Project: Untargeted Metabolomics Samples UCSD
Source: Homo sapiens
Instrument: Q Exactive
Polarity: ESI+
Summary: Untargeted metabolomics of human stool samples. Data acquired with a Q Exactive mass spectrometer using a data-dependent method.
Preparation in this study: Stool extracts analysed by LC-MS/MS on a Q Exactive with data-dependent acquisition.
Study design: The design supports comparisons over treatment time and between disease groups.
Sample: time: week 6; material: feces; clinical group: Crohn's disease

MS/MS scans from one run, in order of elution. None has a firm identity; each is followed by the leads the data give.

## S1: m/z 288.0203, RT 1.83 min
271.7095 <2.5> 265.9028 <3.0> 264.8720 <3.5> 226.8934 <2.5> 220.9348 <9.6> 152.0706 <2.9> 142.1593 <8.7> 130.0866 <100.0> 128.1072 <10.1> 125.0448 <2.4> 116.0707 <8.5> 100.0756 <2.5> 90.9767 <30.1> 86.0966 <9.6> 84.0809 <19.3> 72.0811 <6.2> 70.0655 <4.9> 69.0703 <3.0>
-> Ion formula C11H11KN3O2S+; adduct and structure open. Another ion of the same compound would help confirm this. Some main peaks are unassigned, so the spectrum may be mixed.

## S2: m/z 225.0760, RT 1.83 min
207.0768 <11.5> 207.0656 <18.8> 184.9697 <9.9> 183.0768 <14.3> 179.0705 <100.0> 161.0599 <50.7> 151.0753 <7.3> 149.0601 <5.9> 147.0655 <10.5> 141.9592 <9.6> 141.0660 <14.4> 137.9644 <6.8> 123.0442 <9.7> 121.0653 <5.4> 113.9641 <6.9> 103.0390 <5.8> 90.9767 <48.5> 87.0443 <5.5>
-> Likely formula C11H12O5 ([M+H]+, ion C11H13O5+).
Fragment ions: 87.0443: C4H7O2+; 103.0390: C4H7O3+; 121.0653: C8H9O+; 123.0442: C7H7O2+; 149.0601: C9H9O2+ (loss of C2H4O3); 151.0753: C9H11O2+ (loss of C2H2O3); 161.0599: C10H9O2+ (loss of CH2O2 + H2O); 179.0705: C10H11O3+ (loss of CH2O2); 207.0656: C11H11O4+ (loss of H2O)

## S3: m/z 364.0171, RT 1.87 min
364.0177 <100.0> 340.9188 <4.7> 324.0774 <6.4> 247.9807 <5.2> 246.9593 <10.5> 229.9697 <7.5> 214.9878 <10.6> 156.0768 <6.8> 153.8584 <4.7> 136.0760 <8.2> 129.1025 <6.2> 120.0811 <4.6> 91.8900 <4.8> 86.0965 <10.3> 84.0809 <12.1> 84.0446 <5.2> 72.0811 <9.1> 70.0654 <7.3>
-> Fragments with one fitting formula: 156.0768 C6H10N3O2+, 136.0760 C8H10NO+, 129.1025 C6H13N2O+, 120.0811 C8H10N+, 86.0965 C5H12N+, 84.0809 C5H10N+, 84.0446 C4H6NO+, 72.0811 C4H10N+, 70.0654 C4H8N+. Commonly read as 136.0760 (tyrosine immonium), 120.0811 (phenylalanine immonium), 86.0965 (leucine or isoleucine immonium), though other structures fit.

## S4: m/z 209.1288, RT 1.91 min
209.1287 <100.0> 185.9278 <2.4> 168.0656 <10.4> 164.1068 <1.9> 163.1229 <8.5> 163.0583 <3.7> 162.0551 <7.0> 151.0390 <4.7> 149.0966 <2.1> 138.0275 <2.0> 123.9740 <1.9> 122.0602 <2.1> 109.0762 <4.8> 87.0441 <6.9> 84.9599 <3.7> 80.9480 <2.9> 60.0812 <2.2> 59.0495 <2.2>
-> Ion formula C11H17N2O2+; adduct and structure open. This scan alone may not settle the call.

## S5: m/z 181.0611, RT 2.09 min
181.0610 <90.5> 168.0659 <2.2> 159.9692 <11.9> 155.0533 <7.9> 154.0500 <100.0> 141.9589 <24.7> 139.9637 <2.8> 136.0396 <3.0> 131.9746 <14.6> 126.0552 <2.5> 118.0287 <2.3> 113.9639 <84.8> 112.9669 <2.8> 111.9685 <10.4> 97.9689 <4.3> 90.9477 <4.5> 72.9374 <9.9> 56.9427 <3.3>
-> Likely formula C8H8N2O3 ([M+H]+, ion C8H9N2O3+).

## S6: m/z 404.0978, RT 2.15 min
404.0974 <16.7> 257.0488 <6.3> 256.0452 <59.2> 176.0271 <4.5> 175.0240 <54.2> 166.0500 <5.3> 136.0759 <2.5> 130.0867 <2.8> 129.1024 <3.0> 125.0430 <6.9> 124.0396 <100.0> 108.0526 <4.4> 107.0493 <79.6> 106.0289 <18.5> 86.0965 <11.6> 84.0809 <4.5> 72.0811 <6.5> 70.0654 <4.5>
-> Fragments with one fitting formula: 124.0396 C6H6NO2+, 107.0493 C7H7O+, 86.0965 C5H12N+, 72.0811 C4H10N+. Tentative formulas, best first: C11H24N3O9P2+ (score 0.16, explains 100%).

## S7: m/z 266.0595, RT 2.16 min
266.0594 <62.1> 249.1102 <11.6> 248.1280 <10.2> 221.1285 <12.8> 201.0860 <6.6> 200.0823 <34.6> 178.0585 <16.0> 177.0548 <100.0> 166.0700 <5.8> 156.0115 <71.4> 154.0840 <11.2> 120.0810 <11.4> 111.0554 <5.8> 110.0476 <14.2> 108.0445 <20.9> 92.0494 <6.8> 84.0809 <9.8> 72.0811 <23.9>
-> [M+H]+ of C11H11N3O3S; best candidate, uncertain: 5-Hydroxysulfapyridine, Nc1ccc(S(=O)(=O)Nc2ccc(O)cn2)cc1. Likely class: Benzene and substituted derivatives.
Possible structures for C11H11N3O3S [M+H]+ (probability): 5-Hydroxysulfapyridine, Nc1ccc(S(=O)(=O)Nc2ccc(O)cn2)cc1: 0.55; Nc1ccc(S(=O)(=O)Nc2ncccc2O)cc1 (in silico): 0.09; something else: 0.36
Fragment ions: 92.0494: C6H6N+; 108.0445: C6H6NO+; 110.0476: C5H6N2O+•; 111.0554: C5H7N2O+; 120.0810: C8H10N+; 156.0115: C6H6NO2S+; 177.0548: C10H9O3+ (loss of CH3N3S); 200.0823: C11H10N3O+ (loss of H2O2S); 266.0594: C11H12N3O3S+ precursor

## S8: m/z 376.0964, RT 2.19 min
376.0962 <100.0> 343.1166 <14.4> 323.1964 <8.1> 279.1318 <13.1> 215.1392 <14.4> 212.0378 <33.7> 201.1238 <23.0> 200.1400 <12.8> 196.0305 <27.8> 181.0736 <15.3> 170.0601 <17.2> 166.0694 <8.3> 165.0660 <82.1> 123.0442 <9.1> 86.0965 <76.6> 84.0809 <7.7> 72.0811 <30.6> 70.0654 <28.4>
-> Best ion formula, uncertain: C17H18N3O5S+.
Fragment ions: 70.0654: C4H8N+; 72.0811: C4H10N+; 84.0809: C5H10N+; 86.0965: C5H12N+; 123.0442: C7H7O2+; 165.0660: C8H9N2O2+; 181.0736: C9H11NO3+•; 212.0378: C9H10NO3S+; 343.1166: C17H17N3O5+•; 376.0962: C17H18N3O5S+ precursor

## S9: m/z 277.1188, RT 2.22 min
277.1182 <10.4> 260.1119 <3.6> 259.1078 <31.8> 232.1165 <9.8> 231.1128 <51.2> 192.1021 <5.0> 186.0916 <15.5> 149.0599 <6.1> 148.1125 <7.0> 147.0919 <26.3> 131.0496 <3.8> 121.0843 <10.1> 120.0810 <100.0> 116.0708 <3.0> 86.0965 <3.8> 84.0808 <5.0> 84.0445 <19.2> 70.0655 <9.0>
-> [M+H]+ of C14H16N2O4; a weak lead is 3-(5-benzyl-3,6-dioxopiperazin-2-yl)propanoic acid, O=C(O)CCC1NC(=O)C(Cc2ccccc2)NC1=O or something close to it. Likely class: Carboxylic acids and derivatives.
Possible structures for C14H16N2O4 [M+H]+ (probability): 3-(5-benzyl-3,6-dioxopiperazin-2-yl)propanoic acid, O=C(O)CCC1NC(=O)C(Cc2ccccc2)NC1=O: 0.64; something else: 0.36
Fragment ions: 70.0655: C4H8N+; 84.0445: C4H6NO+; 84.0808: C5H10N+; 120.0810: C8H10N+; 147.0919: C9H11N2+; 148.1125: C10H14N+; 149.0599: C9H9O2+; 186.0916: C12H12NO+ (loss of C2H5NO3); 192.1021: C11H14NO2+ (loss of C3H3NO2); 231.1128: C13H15N2O2+ (loss of CH2O2); 259.1078: C14H15N2O3+ (loss of H2O); 277.1182: C14H17N2O4+ precursor

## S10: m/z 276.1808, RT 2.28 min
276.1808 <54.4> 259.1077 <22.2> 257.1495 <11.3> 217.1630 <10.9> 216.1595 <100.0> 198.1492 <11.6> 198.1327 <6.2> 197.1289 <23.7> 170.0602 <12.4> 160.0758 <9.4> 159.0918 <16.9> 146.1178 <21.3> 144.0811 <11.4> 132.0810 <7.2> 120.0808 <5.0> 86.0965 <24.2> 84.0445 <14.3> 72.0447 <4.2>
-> Likely formula C13H25NO5 ([M+H]+, ion C13H26NO5+).
Fragment ions: 72.0447: C3H6NO+; 84.0445: C4H6NO+; 86.0965: C5H12N+; 120.0808: C8H10N+; 132.0810: C9H10N+; 144.0811: C10H10N+; 146.1178: C7H16NO2+; 160.0758: C10H10NO+; 198.1492: C11H20NO2+ (loss of C2H6O3); 216.1595: C11H22NO3+ (loss of C2H4O2); 276.1808: C13H26NO5+ precursor

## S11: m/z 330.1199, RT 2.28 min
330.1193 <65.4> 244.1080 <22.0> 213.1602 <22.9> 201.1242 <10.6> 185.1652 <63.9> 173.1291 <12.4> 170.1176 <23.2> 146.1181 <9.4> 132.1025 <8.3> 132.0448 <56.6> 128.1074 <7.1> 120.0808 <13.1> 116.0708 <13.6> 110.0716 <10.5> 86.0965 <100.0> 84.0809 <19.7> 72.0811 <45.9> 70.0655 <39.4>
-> Fragments with one fitting formula: 170.1176 C9H16NO2+, 146.1181 C7H16NO2+, 132.1025 C6H14NO2+, 128.1074 C7H14NO+, 120.0808 C8H10N+, 116.0708 C5H10NO2+, 110.0716 C5H8N3+, 86.0965 C5H12N+, 84.0809 C5H10N+, 72.0811 C4H10N+, 70.0655 C4H8N+. Commonly read as 86.0965 (leucine or isoleucine immonium), 84.0809 (lysine or pipecolate immonium), 70.0655 (proline immonium), though other structures fit.

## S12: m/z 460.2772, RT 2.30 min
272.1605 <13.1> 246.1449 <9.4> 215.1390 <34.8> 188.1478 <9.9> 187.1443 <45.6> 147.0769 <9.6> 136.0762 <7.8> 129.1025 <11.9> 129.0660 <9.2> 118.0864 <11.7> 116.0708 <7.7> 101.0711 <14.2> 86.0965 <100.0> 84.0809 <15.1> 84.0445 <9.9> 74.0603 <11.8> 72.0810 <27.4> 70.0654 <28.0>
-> Likely formula C20H37N5O7 ([M+H]+, ion C20H38N5O7+). This scan alone may not settle the call.
Fragment ions: 70.0654: C4H8N+; 72.0810: C4H10N+; 74.0603: C3H8NO+; 84.0445: C4H6NO+; 84.0809: C5H10N+; 86.0965: C5H12N+; 101.0711: C4H9N2O+; 116.0708: C5H10NO2+; 118.0864: C5H12NO2+; 129.0660: C5H9N2O2+; 129.1025: C6H13N2O+; 136.0762: C8H10NO+; 147.0769: C5H11N2O3+; 187.1443: C9H19N2O2+; 215.1390: C10H19N2O3+; 246.1449: C10H20N3O4+; 272.1605: C12H22N3O4+

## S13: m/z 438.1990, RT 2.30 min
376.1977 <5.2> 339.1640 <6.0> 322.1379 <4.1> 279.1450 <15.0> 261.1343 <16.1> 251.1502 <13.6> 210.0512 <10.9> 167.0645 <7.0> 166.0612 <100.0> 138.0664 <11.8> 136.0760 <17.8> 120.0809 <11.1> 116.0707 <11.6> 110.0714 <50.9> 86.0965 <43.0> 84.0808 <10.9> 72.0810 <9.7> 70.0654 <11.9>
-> Likely formula C19H27N5O7 ([M+H]+, ion C19H28N5O7+).
Fragment ions: 70.0654: C4H8N+; 72.0810: C4H10N+; 84.0808: C5H10N+; 86.0965: C5H12N+; 110.0714: C5H8N3+; 116.0707: C5H10NO2+; 120.0809: C8H10N+; 136.0760: C8H10NO+; 138.0664: C6H8N3O+; 166.0612: C7H8N3O2+; 210.0512: C8H8N3O4+; 376.1977: C18H26N5O4+ (loss of CH2O3)

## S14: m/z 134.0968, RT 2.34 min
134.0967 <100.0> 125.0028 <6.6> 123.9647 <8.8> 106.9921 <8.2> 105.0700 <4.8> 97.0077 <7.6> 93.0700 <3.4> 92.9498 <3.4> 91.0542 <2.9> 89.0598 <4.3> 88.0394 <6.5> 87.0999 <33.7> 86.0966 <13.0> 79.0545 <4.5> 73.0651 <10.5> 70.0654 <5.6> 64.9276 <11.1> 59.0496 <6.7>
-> Best ion formula, uncertain: C9H12N+. This spectrum alone may not be enough to confirm it.

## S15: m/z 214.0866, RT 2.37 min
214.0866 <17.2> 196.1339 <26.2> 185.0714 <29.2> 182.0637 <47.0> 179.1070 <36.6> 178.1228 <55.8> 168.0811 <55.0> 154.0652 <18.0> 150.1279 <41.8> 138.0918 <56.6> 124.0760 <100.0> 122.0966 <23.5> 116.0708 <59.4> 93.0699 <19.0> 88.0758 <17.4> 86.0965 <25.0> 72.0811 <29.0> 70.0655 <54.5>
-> Best ion formula, uncertain: C13H12NO2+. Another ion of the same compound would help confirm this.

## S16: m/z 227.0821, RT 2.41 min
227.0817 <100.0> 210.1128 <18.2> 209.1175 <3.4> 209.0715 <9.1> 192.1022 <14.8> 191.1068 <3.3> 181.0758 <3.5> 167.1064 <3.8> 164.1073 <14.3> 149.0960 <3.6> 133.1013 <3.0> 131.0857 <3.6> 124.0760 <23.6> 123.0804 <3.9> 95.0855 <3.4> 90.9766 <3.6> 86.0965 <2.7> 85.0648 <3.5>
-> Mass differences fit H2O to 209.0715, HCl to 191.1068, CH2O2 to 181.0758. Fragments with one fitting formula: 164.1073 C10H14NO+, 149.0960 C10H13O+, 133.1013 C10H13+, 131.0857 C10H11+, 123.0804 C8H11O+, 95.0855 C7H11+, 85.0648 C5H9O+.

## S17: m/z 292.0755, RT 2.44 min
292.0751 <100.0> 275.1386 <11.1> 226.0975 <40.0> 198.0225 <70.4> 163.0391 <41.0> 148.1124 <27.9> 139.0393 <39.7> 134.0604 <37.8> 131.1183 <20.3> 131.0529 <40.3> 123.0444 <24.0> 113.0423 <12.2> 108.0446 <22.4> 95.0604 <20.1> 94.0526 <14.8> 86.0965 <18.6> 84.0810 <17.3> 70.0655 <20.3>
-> Likely CC(=O)Nc1ccc(S(=O)(=O)Nc2ccccn2)cc1 (C13H13N3O3S, [M+H]+). Likely class: Benzene and substituted derivatives.
Possible structures for C13H13N3O3S [M+H]+ (probability): CC(=O)Nc1ccc(S(=O)(=O)Nc2ccccn2)cc1: 0.82; something else: 0.18
Fragment ions: 70.0655: C4H8N+; 84.0810: C5H10N+; 94.0526: C5H6N2+•; 95.0604: C5H7N2+ (piece *Nc1ccccn1); 108.0446: C6H6NO+; 113.0423: C6H9S+; 123.0444: C7H7O2+; 134.0604: C8H8NO+ (piece *c1ccc(NC(C)=O)cc1); 139.0393: C7H7O3+; 148.1124: C10H14N+; 163.0391: C9H7O3+; 198.0225: C8H8NO3S+ (piece *S(=O)(=O)c1ccc(NC(C)=O)cc1); 226.0975: C13H12N3O+ (loss of H2O2S); 292.0751: C13H14N3O3S+ precursor

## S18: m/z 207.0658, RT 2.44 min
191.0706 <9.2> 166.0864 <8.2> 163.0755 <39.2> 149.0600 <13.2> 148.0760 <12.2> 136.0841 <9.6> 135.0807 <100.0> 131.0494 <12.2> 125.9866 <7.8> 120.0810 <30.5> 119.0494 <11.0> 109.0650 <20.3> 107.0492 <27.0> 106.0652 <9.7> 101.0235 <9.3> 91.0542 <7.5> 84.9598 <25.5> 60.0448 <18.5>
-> Mass differences fit CO2 to 163.0755. Fragments with one fitting formula: 135.0807 C9H11O+, 109.0650 C7H9O+, 107.0492 C7H7O+, 101.0235 C4H5O3+, 91.0542 C7H7+, 60.0448 C2H6NO+.

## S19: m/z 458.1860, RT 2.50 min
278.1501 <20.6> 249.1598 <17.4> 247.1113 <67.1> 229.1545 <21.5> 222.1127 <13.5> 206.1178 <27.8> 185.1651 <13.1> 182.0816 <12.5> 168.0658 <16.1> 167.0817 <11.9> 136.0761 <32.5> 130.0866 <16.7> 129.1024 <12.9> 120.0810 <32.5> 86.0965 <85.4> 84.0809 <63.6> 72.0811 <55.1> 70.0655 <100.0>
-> Tentative formulas, best first: C22H28N5O4S+ (score 0.58, explains 100%). Top candidate: [M+H]+ of C22H27N5O4S. Assuming C22H28N5O4S+: fragment formulas: 278.1501 C14H20N3O3+, 249.1598 C14H21N2O2+, 229.1545 C11H21N2O3+, 222.1127 C12H16NO3+, 206.1178 C12H16NO2+, 185.1651 C10H21N2O+, 182.0816 C9H12NO3+, 168.0658 C8H10NO3+, 167.0817 C8H11N2O2+, 136.0761 C8H10NO+, 130.0866 C6H12NO2+, 129.1024 C6H13N2O+, 120.0810 C8H10N+, 86.0965 C5H12N+, 84.0809 C5H10N+, 72.0811 C4H10N+, 70.0655 C4H8N+.

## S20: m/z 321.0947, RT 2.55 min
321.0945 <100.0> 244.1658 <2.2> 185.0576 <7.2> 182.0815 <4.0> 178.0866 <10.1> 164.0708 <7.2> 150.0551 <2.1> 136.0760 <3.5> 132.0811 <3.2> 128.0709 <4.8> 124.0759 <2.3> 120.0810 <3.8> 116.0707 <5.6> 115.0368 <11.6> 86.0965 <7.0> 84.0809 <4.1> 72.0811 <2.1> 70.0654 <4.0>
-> Fragments with one fitting formula: 136.0760 C8H10NO+, 132.0811 C9H10N+, 128.0709 C6H10NO2+, 124.0759 C7H10NO+, 120.0810 C8H10N+, 116.0707 C5H10NO2+, 86.0965 C5H12N+, 84.0809 C5H10N+, 72.0811 C4H10N+, 70.0654 C4H8N+. Commonly read as 136.0760 (tyrosine immonium), 120.0810 (phenylalanine immonium), 86.0965 (leucine or isoleucine immonium), though other structures fit.

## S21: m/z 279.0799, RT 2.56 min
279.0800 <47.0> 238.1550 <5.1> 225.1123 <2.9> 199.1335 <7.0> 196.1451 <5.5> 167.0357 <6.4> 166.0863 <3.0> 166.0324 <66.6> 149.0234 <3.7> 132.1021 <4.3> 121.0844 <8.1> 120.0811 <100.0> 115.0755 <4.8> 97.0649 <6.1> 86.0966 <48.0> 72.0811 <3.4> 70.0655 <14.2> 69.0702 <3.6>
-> Likely formula C13H14N2O3S ([M+H]+, ion C13H15N2O3S+).
Fragment ions: 70.0655: C4H8N+; 97.0649: C6H9O+; 115.0755: C6H11O2+; 120.0811: C8H10N+; 166.0324: C8H8NOS+; 279.0800: C13H15N2O3S+ precursor

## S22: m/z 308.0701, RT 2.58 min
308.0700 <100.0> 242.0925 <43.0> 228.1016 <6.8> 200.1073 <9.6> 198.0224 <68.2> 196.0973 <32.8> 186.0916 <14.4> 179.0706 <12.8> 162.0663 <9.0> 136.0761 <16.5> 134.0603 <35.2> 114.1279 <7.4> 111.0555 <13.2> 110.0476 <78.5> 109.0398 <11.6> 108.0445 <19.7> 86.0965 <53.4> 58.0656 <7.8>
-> [M+H]+ of C13H13N3O4S; best candidate, uncertain: N-[4-[(3-hydroxy-2-pyridinyl)sulfamoyl]phenyl]acetamide, CC(=O)Nc1ccc(S(=O)(=O)Nc2ncccc2O)cc1.
Possible structures for C13H13N3O4S [M+H]+ (probability): N-[4-[(3-hydroxy-2-pyridinyl)sulfamoyl]phenyl]acetamide, CC(=O)Nc1ccc(S(=O)(=O)Nc2ncccc2O)cc1: 0.59; N-[4-[(5-hydroxy-2-pyridinyl)sulfamoyl]phenyl]acetamide, CC(=O)Nc1ccc(S(=O)(=O)Nc2ccc(O)cn2)cc1: 0.08; something else: 0.33
Fragment ions: 58.0656: C3H8N+; 108.0445: C6H6NO+; 109.0398: C5H5N2O+; 110.0476: C5H6N2O+•; 111.0555: C5H7N2O+; 134.0603: C8H8NO+; 136.0761: C8H10NO+; 162.0663: C8H8N3O+; 179.0706: C10H11O3+; 186.0916: C12H12NO+; 198.0224: C8H8NO3S+; 242.0925: C13H12N3O2+ (loss of H2O2S); 308.0700: C13H14N3O4S+ precursor

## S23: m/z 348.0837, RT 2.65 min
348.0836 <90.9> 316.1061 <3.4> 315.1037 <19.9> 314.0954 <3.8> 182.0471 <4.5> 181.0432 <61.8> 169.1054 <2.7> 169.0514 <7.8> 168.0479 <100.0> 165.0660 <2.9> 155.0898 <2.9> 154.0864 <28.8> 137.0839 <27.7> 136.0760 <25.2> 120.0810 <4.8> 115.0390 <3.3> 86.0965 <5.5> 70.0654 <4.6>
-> Tentative formulas, best first: C16H18N3O2S2+ (score 0.85, explains 82%). Top candidate: [M+H]+ of C16H17N3O2S2. Assuming C16H18N3O2S2+: peaks explained: 181.0432 C8H9N2OS+, 168.0479 C8H10NOS+, 154.0864 C8H12NO2+, 136.0760 C8H10NO+, 120.0810 C8H10N+, 86.0965 C5H12N+, 70.0654 C4H8N+.

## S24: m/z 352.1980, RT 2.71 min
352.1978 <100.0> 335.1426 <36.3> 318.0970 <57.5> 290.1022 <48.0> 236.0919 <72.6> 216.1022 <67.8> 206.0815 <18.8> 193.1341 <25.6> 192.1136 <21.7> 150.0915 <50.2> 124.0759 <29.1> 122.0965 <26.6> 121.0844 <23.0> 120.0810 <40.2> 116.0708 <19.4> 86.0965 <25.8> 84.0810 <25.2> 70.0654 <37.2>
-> Fragments with one fitting formula: 150.0915 C9H12NO+, 124.0759 C7H10NO+, 122.0965 C8H12N+, 120.0810 C8H10N+, 116.0708 C5H10NO2+, 86.0965 C5H12N+, 84.0810 C5H10N+, 70.0654 C4H8N+. Commonly read as 120.0810 (phenylalanine immonium), 86.0965 (leucine or isoleucine immonium), 84.0810 (lysine or pipecolate immonium), though other structures fit.

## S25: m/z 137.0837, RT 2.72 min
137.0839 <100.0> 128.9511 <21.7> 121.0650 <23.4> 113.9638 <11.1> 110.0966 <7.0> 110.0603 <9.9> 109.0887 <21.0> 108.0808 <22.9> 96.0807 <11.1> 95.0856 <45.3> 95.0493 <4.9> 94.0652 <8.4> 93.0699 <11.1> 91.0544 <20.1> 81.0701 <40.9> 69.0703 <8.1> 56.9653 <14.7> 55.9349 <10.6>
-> Mass differences fit CO to 109.0887. Fragments with one fitting formula: 121.0650 C8H9O+, 110.0603 C6H8NO+, 108.0808 C7H10N+, 96.0807 C6H10N+, 95.0856 C7H11+, 95.0493 C6H7O+, 94.0652 C6H8N+, 93.0699 C7H9+, 91.0544 C7H7+, 81.0701 C6H9+, 69.0703 C5H9+. Commonly read as 91.0544 (benzyl or tropylium), though other structures fit.
